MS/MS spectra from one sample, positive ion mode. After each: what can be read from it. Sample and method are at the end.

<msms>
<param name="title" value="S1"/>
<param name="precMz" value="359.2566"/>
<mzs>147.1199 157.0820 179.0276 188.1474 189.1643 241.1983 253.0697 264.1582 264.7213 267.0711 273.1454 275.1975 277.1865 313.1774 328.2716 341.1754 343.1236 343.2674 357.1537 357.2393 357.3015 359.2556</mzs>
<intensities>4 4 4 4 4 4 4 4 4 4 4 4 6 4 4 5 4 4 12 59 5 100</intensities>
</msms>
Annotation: Best ion formula, uncertain: C21H36NaO3+. Another ion of the same compound would help confirm this. tR 7.4 min.

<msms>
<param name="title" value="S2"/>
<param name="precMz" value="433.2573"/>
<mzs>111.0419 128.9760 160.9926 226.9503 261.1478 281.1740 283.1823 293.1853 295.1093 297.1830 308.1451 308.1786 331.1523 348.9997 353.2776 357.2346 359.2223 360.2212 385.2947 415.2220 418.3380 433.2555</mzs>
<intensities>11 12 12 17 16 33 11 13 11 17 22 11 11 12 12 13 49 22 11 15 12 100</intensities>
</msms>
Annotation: Best ion formula, uncertain: C23H38NaO6+. This scan alone may not settle the call. tR 7.8 min.

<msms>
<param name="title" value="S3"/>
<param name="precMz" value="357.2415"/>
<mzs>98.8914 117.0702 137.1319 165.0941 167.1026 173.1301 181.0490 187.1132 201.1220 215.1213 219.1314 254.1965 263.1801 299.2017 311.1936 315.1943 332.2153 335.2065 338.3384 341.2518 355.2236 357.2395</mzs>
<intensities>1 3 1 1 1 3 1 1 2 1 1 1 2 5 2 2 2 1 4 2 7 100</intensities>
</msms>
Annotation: Best ion formula, uncertain: C21H34NaO3+. Another ion of the same compound would help confirm this. tR 7.9 min.

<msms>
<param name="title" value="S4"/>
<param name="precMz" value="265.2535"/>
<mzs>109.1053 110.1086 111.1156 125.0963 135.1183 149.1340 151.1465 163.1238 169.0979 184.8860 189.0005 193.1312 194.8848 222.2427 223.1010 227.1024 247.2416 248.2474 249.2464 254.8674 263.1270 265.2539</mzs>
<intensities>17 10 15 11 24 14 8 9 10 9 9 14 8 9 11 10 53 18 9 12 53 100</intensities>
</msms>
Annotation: Best ion formula, uncertain: C18H33O+. tR 8.9 min.

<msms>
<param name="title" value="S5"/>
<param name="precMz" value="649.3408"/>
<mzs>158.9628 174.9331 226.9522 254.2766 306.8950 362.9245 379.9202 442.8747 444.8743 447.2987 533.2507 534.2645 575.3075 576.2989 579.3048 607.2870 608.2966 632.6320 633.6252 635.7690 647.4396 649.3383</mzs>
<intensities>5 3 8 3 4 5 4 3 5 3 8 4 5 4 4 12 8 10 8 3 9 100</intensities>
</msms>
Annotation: Best ion formula, uncertain: C29H54NaO14+. This spectrum alone may not be enough to confirm it. tR 10.7 min.

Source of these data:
Species: Cyanobacteria
MS platform: maXis
Preparation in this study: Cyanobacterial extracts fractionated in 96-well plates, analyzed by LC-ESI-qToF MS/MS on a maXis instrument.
Sample metadata: method: LC-ESI-qToF MS/MS, maXis
Project: Cyanobacteria
Repository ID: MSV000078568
